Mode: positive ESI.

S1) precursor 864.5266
strong (>30%): 175.1120 [C12H15O+] 147.1167 [C11H15+] 133.1013 [C10H13+] 130.0866 [C6H12NO2+] 119.0858 [C9H11+] 107.0861 [C8H11+] 105.0704 [C8H9+] 101.0602 [C5H9O2+] 95.0860 [C7H11+] 84.0814 [C5H10N+]
ID: Ion formula probably C50H74NO11+. Confidence 0.69. Retention time: 10.2 min.
Chance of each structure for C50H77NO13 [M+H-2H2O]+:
- COC1CC(CC(C)C2CC(=O)C(C)C=C(C)C(O)C(OC)C(=O)C(C)CC(C)C=CC=CC=C(C)C(O)CC3CCC(C)C(O)(O3)C(=O)C(=O)N3CCCCC3C(=O)O2)CCC1O (0.17)
- 41-O-demethylrapamycin, COC1CC2CCC(C)C(O)(O2)C(=O)C(=O)N2CCCCC2C(=O)OC(C(C)CC2CCC(O)C(O)C2)CC(=O)C(C)C=C(C)C(O)C(OC)C(=O)C(C)CC(C)C=CC=CC=C1C (0.03)
- not listed (0.80)

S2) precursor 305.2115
strong (>30%): 109.1016 [C8H13+] 90.9772 80.0501
medium (5-30%): 123.1172 [C9H15+] 121.1012 [C9H13+] 95.0497 [C6H7O+] 93.0706 [C7H9+] 81.0703 [C6H9+] 69.0341 [C4H5O+] 57.0706 [C4H9+]
ID: Likely formula C19H28O3 ([M+H]+, ion C19H29O3+). Confidence 0.88. Retention time: 10.2 min.

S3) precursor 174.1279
strong (>30%): 174.1279 [precursor]
medium (5-30%): 172.0946 159.1038 [C11H13N+•] 146.9615 146.0964 [C10H12N+ (C2H4 lost)] 145.0758 132.0809 [C9H10N+ (C3H6 lost)] 128.9512 118.0655 [C8H8N+ (C4H8 lost)]
weak (<5%): 145.0885 [C10H11N+•]
ID: Likely formula C12H15N ([M+H]+, ion C12H16N+). Confidence 0.90. Retention time: 10.2 min.
Chance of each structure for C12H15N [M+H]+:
- 2,2,4-Trimethyl-1,2-dihydroquinoline, CC1=CC(C)(C)Nc2ccccc21 (0.26)
- not listed (0.74)

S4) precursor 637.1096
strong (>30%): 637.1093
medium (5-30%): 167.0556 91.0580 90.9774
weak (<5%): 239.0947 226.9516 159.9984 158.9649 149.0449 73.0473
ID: Fragments with one fitting formula: 149.0449 C5H9O5+. Retention time: 10.2 min.

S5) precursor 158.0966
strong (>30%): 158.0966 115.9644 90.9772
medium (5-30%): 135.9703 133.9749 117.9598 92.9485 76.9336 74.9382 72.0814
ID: Unassigned. Retention time: 10.2 min.

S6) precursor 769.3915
strong (>30%): 273.0633 [C14H11NO5+•] 226.9517 179.1061 [C11H15O2+] 158.9645 151.0755 [C9H11O2+] 123.0806 [C8H11O+] 107.0860 [C8H11+] 95.0860 [C7H11+] 90.9773 74.0971 [C4H12N+]
ID: Ion formula probably C41H57N2O12+. Confidence 0.56. Retention time: 10.3 min.

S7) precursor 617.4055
strong (>30%): 149.0964 [C10H13O+] 125.0964 [C8H13O+] 107.0860 [C8H11+]
medium (5-30%): 161.0964 [C11H13O+] 133.1014 [C10H13+] 123.0805 [C8H11O+] 121.1018 [C9H13+] 109.1015 [C8H13+] 85.0288 [C4H5O2+] 74.0970
ID: Ion formula probably C36H57O8+. Confidence 0.58. Retention time: 10.3 min.

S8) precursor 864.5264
strong (>30%): 175.1118 [C12H15O+] 147.1169 [C11H15+] 133.1013 [C10H13+] 130.0864 [C6H12NO2+] 119.0858 [C9H11+] 107.0859 [C8H11+] 105.0703 [C8H9+] 95.0860 [C7H11+] 93.0704 [C7H9+] 84.0813 [C5H10N+]
ID: Ion formula probably C50H74NO11+. Confidence 0.69. Retention time: 10.3 min.
Chance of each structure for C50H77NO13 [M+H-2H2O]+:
- COC1CC(CC(C)C2CC(=O)C(C)C=C(C)C(O)C(OC)C(=O)C(C)CC(C)C=CC=CC=C(C)C(O)CC3CCC(C)C(O)(O3)C(=O)C(=O)N3CCCCC3C(=O)O2)CCC1O (0.17)
- 41-O-demethylrapamycin, COC1CC2CCC(C)C(O)(O2)C(=O)C(=O)N2CCCCC2C(=O)OC(C(C)CC2CCC(O)C(O)C2)CC(=O)C(C)C=C(C)C(O)C(OC)C(=O)C(C)CC(C)C=CC=CC=C1C (0.03)
- not listed (0.80)

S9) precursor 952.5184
strong (>30%): 952.5192 [precursor]
medium (5-30%): 630.3042 [C32H49KNO9+]
weak (<5%): 920.4922 [C50H75KNO12+ (CH4O lost)] 779.4525 631.3084 598.2762 [C28H47KO11+•] 473.2296 [C25H38KO6+] 469.2042 457.2334 105.9437
ID: Ion formula probably C51H79KNO13+. Confidence 0.86. Retention time: 10.3 min.

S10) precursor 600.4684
strong (>30%): 133.0862 [C6H13O3+] 89.0603 [C4H9O2+]
medium (5-30%): 177.1122 [C8H17O4+] 87.0446 [C4H7O2+]
ID: [M+NH4]+ of C30H62O10; probably Polidocanol, CCCCCCCCCCCCOCCOCCOCCOCCOCCOCCOCCOCCOCCO or a near isomer. Confidence 0.88. Retention time: 10.4 min.
Chance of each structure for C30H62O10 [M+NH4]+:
- Polidocanol, CCCCCCCCCCCCOCCOCCOCCOCCOCCOCCOCCOCCOCCO (0.88)
- not listed (0.12)

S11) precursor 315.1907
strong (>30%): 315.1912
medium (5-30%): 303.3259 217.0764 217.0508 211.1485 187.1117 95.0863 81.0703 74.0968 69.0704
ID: Fragments with one fitting formula: 81.0703 C6H9+, 74.0968 C4H12N+, 69.0704 C5H9+. Retention time: 10.4 min.

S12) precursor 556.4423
strong (>30%): 133.0861 [C6H13O3+] 89.0603 [C4H9O2+]
medium (5-30%): 177.1122 [C8H17O4+]
ID: [M+NH4]+ of C28H58O9; probably Octaethylene glycol monododecyl ether, CCCCCCCCCCCCOCCOCCOCCOCCOCCOCCOCCOCCO or a near isomer. Class: Organooxygen compounds. Confidence 0.71. Retention time: 10.4 min.
Chance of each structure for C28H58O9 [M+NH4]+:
- Octaethylene glycol monododecyl ether, CCCCCCCCCCCCOCCOCCOCCOCCOCCOCCOCCOCCO (0.71)
- not listed (0.29)

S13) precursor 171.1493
strong (>30%): 171.1493 [precursor] 89.0714 [C3H9N2O+ (C6H10 lost)] 72.0450 [C3H6NO+ (C6H13N lost)]
medium (5-30%): 146.9614 128.9514 100.1124 [C6H14N+ (C3H5NO lost)] 93.0576 92.0501 [C6H6N+ (C3H13NO lost)] 83.0861 [C6H11+ (C3H8N2O lost)] 55.0549 [C4H7+]
ID: Likely formula C9H18N2O ([M+H]+, ion C9H19N2O+). Confidence 0.87. Retention time: 10.4 min.
Chance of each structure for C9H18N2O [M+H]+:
- 3-Cyclohexyl-1,1-dimethylurea, CN(C)C(=O)NC1CCCCC1 (0.15)
- not listed (0.85)

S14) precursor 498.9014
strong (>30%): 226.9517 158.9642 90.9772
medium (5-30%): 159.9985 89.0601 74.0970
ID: Probably not a sample metabolite as such: salt cluster ion, C7H3O10F6Na6+. Confidence 0.96. Retention time: 10.4 min.

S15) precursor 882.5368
strong (>30%): 175.1120 [C12H15O+] 157.1014 [C12H13+] 147.1170 [C11H15+] 133.1014 [C10H13+] 130.0866 [C6H12NO2+] 119.0859 [C9H11+] 107.0860 [C8H11+] 105.0703 [C8H9+] 93.0704 [C7H9+] 84.0814 [C5H10N+]
ID: Ion formula probably C50H76NO12+. Confidence 0.81. Retention time: 10.4 min.
Chance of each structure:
- COC1CC(CC(C)C2CC(=O)C(C)=CC(C)C(O)C(OC)C(=O)C(C)CC(C)C=CC=CC=C(C)C(O)CC3CCC(C)C(O)(O3)C(=O)C(=O)N3CCCCC3C(=O)O2)CCC1O as [M+H-H2O]+ (0.18)
- COC1CC(CC(C)C2CC(=O)C(C)C=C(C)C(O)C(OC)C(=O)C(C)CC(C)C=CC=CC=C(C)C=CC3CCC(C)C(O)(O3)C(=O)C(=O)N3CCCCC3C(=O)O2)CCC1O as [M+H]+ (0.05)
- 41-O-demethylrapamycin, COC1CC2CCC(C)C(O)(O2)C(=O)C(=O)N2CCCCC2C(=O)OC(C(C)CC2CCC(O)C(O)C2)CC(=O)C(C)C=C(C)C(O)C(OC)C(=O)C(C)CC(C)C=CC=CC=C1C as [M+H-H2O]+ (0.03)
- not listed (0.74)

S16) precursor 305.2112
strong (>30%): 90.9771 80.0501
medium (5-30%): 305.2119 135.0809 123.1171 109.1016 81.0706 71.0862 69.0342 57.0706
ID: Likely formula C19H28O3 ([M+H]+, ion C19H29O3+). Retention time: 10.4 min.

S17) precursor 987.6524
strong (>30%): 74.0971 [C4H12N+]
medium (5-30%): 175.1119 [C12H15O+] 147.1169 [C11H15+] 133.1014 [C10H13+] 130.0865 [C6H12NO2+] 119.0858 [C9H11+] 107.0860 [C8H11+] 105.0703 [C8H9+] 95.0861 [C7H11+] 84.0814 [C5H10N+]
ID: Tentatively CCOC1CCC(CC(C)C2CC(=O)C(C)C=C(C)C(OCC)C(OC)C(=O)C(C)CC(C)C=CC=CC=C(C)C(OC)CC3CCC(C)C(O)(O3)C(=O)C(=O)N3CCCCC3C(=O)O2)CC1OC or a related isomer (C55H87NO13, [M+NH4]+). Confidence 0.52. Retention time: 10.4 min.
Chance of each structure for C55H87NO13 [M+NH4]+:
- CCCCOC1CCC(CC(C)C2CC(=O)C(C)C=C(C)C(O)C(OC)C(=O)C(C)CC(C)C=CC=CC=C(C)C(OC)CC3CCC(C)C(O)(O3)C(=O)C(=O)N3CCCCC3C(=O)O2)CC1OC (0.06)
- CCOC1CCC(CC(C)C2CC(=O)C(C)C=C(C)C(OCC)C(OC)C(=O)C(C)CC(C)C=CC=CC=C(C)C(OC)CC3CCC(C)C(O)(O3)C(=O)C(=O)N3CCCCC3C(=O)O2)CC1OC (0.06)
- C=C1C(C)CC(C)C=CC=CC=C(C)C(OC)CC2CCC(C)C(O)(O2)C(=O)C(=O)N2CCCCC2C(=O)OC(C(C)CC2CCC(OCCOC)C(OC)C2)CC(=O)C(C)C=C(C)C(O)C1OC (0.05)
- CCCOC1CCC(CC(C)C2CC(=O)C(C)C=C(C)C(OC)C(OC)C(=O)C(C)CC(C)C=CC=CC=C(C)C(OC)CC3CCC(C)C(O)(O3)C(=O)C(=O)N3CCCCC3C(=O)O2)CC1OC (0.04)
- not listed (0.79)

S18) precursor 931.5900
strong (>30%): 175.1119 [C12H15O+] 147.1170 [C11H15+] 133.1014 [C10H13+] 130.0865 [C6H12NO2+] 119.0859 [C9H11+] 107.0860 [C8H11+] 105.0703 [C8H9+] 95.0861 [C7H11+] 93.0704 [C7H9+] 84.0814 [C5H10N+ tetrahydropyridinium (piperidine type)]
ID: Likely Rapamycin, COC1CC2CCC(C)C(O)(O2)C(=O)C(=O)N2CCCCC2C(=O)OC(C(C)CC2CCC(O)C(OC)C2)CC(=O)C(C)C=C(C)C(O)C(OC)C(=O)C(C)CC(C)C=CC=CC=C1C (C51H79NO13, [M+NH4]+). Class: Peptidomimetics. Confidence 0.78. Retention time: 10.4 min.
Chance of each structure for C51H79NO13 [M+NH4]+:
- Rapamycin, COC1CC2CCC(C)C(O)(O2)C(=O)C(=O)N2CCCCC2C(=O)OC(C(C)CC2CCC(O)C(OC)C2)CC(=O)C(C)C=C(C)C(O)C(OC)C(=O)C(C)CC(C)C=CC=CC=C1C (0.78)
- Seco Rapamycin, COC(CC1CCC(C)C(O)(C(=O)C(=O)N2CCCCC2C(=O)O)O1)C(C)=CC=CC=CC(C)CC(C)C(=O)C(OC)C(O)C(C)=CC(C)C(=O)C=CC(C)CC1CCC(O)C(OC)C1 (0.04)
- not listed (0.18)

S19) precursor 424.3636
strong (>30%): 133.0862 89.0603
medium (5-30%): 239.1492 [C10H23O6+] 177.1123 74.0971
weak (<5%): 195.1230 [C8H19O5+] 151.0968 [C6H15O4+]
ID: [M+NH4]+ of C22H46O6; probably Laureth-5, CCCCCCCCCCCCOCCOCCOCCOCCOCCO or a near isomer. Confidence 0.78. Retention time: 10.4 min.
Chance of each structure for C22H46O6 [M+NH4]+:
- Laureth-5, CCCCCCCCCCCCOCCOCCOCCOCCOCCO (0.49)
- CCCCCCCCCCC(C)OCCOCCOCCOCCOCCO (0.17)
- CCCCCCCCCC(CC)OCCOCCOCCOCCOCCO (0.09)
- CCCCCCCC(CCCC)OCCOCCOCCOCCOCCO (0.04)
- not listed (0.21)

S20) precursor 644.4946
strong (>30%): 133.0860 [C6H13O3+] 89.0603 [C4H9O2+]
medium (5-30%): 216.8233 177.1125 [C8H17O4+] 90.9771 87.0447 [C4H7O2+] 85.1019 [C6H13+] 74.0971 71.0861 [C5H11+] 57.0706 [C4H9+]
ID: Tentatively CCCCCCCCCCCCOCCOCCOCCOCCOCCOCCOCCOCCOCCOCCO or a related isomer (C32H66O11, [M+NH4]+). Confidence 0.51. Retention time: 10.4 min.
Chance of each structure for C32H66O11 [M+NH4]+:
- CCCCCCCCCCCCOCCOCCOCCOCCOCCOCCOCCOCCOCCOCCO (0.51)
- not listed (0.49)

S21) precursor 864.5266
strong (>30%): 175.1119 [C12H15O+] 147.1170 [C11H15+] 133.1015 [C10H13+] 130.0866 [C6H12NO2+] 107.0861 [C8H11+] 105.0704 [C8H9+] 95.0860 [C7H11+] 93.0705 [C7H9+] 84.0814 [C5H10N+] 81.0705 [C6H9+]
ID: Ion formula probably C50H74NO11+. Confidence 0.69. Retention time: 10.5 min.
Chance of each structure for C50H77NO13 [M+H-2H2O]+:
- COC1CC(CC(C)C2CC(=O)C(C)C=C(C)C(O)C(OC)C(=O)C(C)CC(C)C=CC=CC=C(C)C(O)CC3CCC(C)C(O)(O3)C(=O)C(=O)N3CCCCC3C(=O)O2)CCC1O (0.17)
- 41-O-demethylrapamycin, COC1CC2CCC(C)C(O)(O2)C(=O)C(=O)N2CCCCC2C(=O)OC(C(C)CC2CCC(O)C(O)C2)CC(=O)C(C)C=C(C)C(O)C(OC)C(=O)C(C)CC(C)C=CC=CC=C1C (0.03)
- not listed (0.80)

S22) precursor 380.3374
strong (>30%): 89.0603 57.0706 [C4H9+]
medium (5-30%): 303.3365 195.1227 [C8H19O5+] 151.0962 [C6H15O4+] 133.0863 107.0705 [C4H11O3+] 85.1017 [C6H13+] 74.0971 71.0861 [C5H11+]
ID: [M+NH4]+ of C20H42O5; probably 3,6,9,12-Tetraoxatetracosan-1-ol, CCCCCCCCCCCCOCCOCCOCCOCCO or a near isomer. Confidence 0.79. Retention time: 10.5 min.
Chance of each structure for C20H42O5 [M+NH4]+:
- 3,6,9,12-Tetraoxatetracosan-1-ol, CCCCCCCCCCCCOCCOCCOCCOCCO (0.79)
- 2-[2-[2-[2-(5-methylundecoxy)ethoxy]ethoxy]ethoxy]ethanol, CCCCCCC(C)CCCCOCCOCCOCCOCCO (0.05)
- not listed (0.16)

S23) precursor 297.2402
strong (>30%): 297.2402 [precursor]
medium (5-30%): 159.9983
weak (<5%): 183.1383 109.1016 [C8H13+] 95.0861 [C7H11+] 83.0860 [C6H11+] 81.0704 [C6H9+] 74.0969 69.0705 [C5H9+] 57.0706 [C4H9+]
ID: Composition C16H34NaO3+; not identified further. This ion alone may not settle the call. Confidence 0.98. Retention time: 10.6 min.

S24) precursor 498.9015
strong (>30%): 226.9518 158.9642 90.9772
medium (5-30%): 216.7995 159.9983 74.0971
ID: Probably not a sample metabolite as such: salt cluster ion, C7H3O10F6Na6+. Confidence 0.96. Retention time: 10.6 min.

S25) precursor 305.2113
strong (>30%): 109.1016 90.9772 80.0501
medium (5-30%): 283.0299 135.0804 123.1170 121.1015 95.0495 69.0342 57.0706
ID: Likely formula C19H28O3 ([M+H]+, ion C19H29O3+). Retention time: 10.6 min.

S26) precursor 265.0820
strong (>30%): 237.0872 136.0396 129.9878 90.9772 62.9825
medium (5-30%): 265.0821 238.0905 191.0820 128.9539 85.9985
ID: Ion formula probably C12H13N2O5+. Much of the strong signal is not assigned to this ion. Retention time: 10.7 min.

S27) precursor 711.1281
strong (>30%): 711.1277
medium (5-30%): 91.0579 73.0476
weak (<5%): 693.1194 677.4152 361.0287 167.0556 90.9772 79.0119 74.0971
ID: Losses from the precursor: H2O to 693.1194. Retention time: 10.7 min.

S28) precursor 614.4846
strong (>30%): 133.0861 [C6H13O3+] 100.1125 89.0602 [C4H9O2+]
medium (5-30%): 299.0617 177.1126 [C8H17O4+] 101.1158 91.0579 86.0969 74.0971 58.0658
ID: Ion formula probably C31H68NO10+. Confidence 0.58. Retention time: 10.7 min.

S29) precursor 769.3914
strong (>30%): 226.9517 151.0755 [C9H11O2+] 123.0807 [C8H11O+] 107.0860 [C8H11+] 95.0861 [C7H11+] 90.9771 74.0971 [C4H12N+]
medium (5-30%): 273.0627 [C14H11NO5+•] 163.1119 [C11H15O+] 158.9643
ID: Tentatively CCCNCc1c2c(O)c3c(O)c(C)c4c(c3c1O)C(=O)C(C)(OC=CC(OC)C(C)C(OC(C)=O)C(C)C(O)C(C)C(O)C(C)C=CC=C(C)C(=O)N2)O4 or a related isomer (C41H56N2O12, [M+H]+). Confidence 0.52. Retention time: 10.7 min.
Chance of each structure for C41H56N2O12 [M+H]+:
- CCN(CC)C(=O)COc1cc2c(O)c3c(O)c(C)c4c(c13)C(=O)C(C)(OC=CC(OC)C(C)C(O)C(C)C(O)C(C)C(O)C(C)C=CC=C(C)C(=O)N2)O4 (0.29)
- CCCNCc1c2c(O)c3c(O)c(C)c4c(c3c1O)C(=O)C(C)(OC=CC(OC)C(C)C(OC(C)=O)C(C)C(O)C(C)C(O)C(C)C=CC=C(C)C(=O)N2)O4 (0.07)
- not listed (0.64)

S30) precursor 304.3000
strong (>30%): 304.3000 [precursor] 80.0501 [C5H6N+]
medium (5-30%): 129.9879 90.9771 57.0706 [C4H9+]
weak (<5%): 223.1695 91.0547 [C7H7+] 85.1014 [C6H13+] 71.0862 [C5H11+] 62.9824
ID: [M]+ of C21H38N; probably Cetylpyridinium, CCCCCCCCCCCCCCCC[n+]1ccccc1 or a near isomer. Confidence 0.88. Retention time: 10.7 min.
Chance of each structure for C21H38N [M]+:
- Cetylpyridinium, CCCCCCCCCCCCCCCC[n+]1ccccc1 (0.88)
- not listed (0.12)

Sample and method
MS platform: Q Exactive HF
Preparation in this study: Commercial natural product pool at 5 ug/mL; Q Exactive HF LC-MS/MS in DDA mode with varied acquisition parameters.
Method: DDA, isolation window setting 4
Material: commercial natural products pool
Dose: 5 ug/mL
Data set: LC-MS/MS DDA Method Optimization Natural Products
Tags: Natural compounds, Parameters, DDA
Accession: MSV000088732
